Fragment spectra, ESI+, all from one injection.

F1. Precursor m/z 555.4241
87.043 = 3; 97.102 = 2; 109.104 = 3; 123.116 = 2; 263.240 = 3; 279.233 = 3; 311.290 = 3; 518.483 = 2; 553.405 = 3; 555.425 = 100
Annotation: Composition C30H60NaO7+; not identified further. This scan alone may not settle the call. Observed at 520 s.

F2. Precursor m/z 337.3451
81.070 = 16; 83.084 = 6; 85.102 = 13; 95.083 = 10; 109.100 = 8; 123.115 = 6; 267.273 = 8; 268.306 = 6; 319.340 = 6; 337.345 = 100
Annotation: Best ion formula, uncertain: C23H45O+. This scan alone may not settle the call. Observed at 521 s.

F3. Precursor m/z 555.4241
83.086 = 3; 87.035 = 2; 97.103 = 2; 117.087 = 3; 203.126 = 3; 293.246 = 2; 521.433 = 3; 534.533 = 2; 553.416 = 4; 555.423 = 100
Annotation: Composition C30H60NaO7+; not identified further. This scan alone may not settle the call. Observed at 522 s.

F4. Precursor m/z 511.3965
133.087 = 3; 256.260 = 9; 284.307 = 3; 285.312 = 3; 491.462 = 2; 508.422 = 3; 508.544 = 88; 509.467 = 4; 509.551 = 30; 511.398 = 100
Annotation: Best ion formula, uncertain: C28H56NaO6+. This scan alone may not settle the call. Much of the strong signal is not assigned to this ion. Observed at 522 s.

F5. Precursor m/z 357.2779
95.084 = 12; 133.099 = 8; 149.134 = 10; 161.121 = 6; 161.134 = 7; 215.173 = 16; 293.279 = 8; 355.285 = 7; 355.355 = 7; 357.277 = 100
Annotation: Composition C24H37O2+; not identified further. This scan alone may not settle the call. Observed at 525 s.

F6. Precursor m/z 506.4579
252.270 = 20; 264.268 = 100 [C18H34N+]; 265.273 = 23; 266.278 = 14; 285.300 = 12; 340.333 = 15; 477.449 = 11; 488.438 = 14; 503.284 = 16; 506.457 = 94 [C32H60NO3+ precursor]
Annotation: Tentatively the lipid Cer 32:3;O2 (C32H59NO3, [M+H]+). Observed at 525 s.

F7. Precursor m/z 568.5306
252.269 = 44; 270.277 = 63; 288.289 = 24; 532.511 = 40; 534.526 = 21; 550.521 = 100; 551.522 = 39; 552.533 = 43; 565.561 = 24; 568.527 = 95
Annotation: Tentatively the lipid Cer 35:1;O3 (C35H69NO4, [M+H]+). Observed at 526 s.

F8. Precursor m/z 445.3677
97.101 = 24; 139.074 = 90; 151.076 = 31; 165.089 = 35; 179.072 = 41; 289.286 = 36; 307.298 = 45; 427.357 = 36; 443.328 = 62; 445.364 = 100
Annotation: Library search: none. No formula scored well. Precursor loses H2O to 427.357. Fragments with one fitting formula: 97.101 C7H13+. Observed at 526 s.

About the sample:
Organism or sample type: Homo sapiens
Mass spectrometer: maXis impact HD
Material: stool (fecal swab)
Extract: 90% ethanol-water
Method: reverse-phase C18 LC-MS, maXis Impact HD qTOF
Dataset: American Gut Phase 1 - Metabolomics
